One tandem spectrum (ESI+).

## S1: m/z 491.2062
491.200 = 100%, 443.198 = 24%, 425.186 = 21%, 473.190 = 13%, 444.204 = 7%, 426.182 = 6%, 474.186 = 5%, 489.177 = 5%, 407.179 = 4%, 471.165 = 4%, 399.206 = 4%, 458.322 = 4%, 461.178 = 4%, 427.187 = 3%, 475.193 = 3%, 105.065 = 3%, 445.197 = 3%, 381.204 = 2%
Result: Neutral losses: H2O to 473.190, CH2O2 to 445.197, CH4S to 443.198, CH2O2 + H2O to 427.187. Tentative formulas, best first: C24H31N2O9+ (score 0.10, explains 75%). Retention time: 16.9 min.

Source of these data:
Sample origin: Streptomyces
Mass spectrometer: micrOTOF-Q II
Insecticidal activity class: C
Setting: deep sea
Medium: A1 liquid medium
Extract: ethyl acetate
Material: bacterial culture extract
Method: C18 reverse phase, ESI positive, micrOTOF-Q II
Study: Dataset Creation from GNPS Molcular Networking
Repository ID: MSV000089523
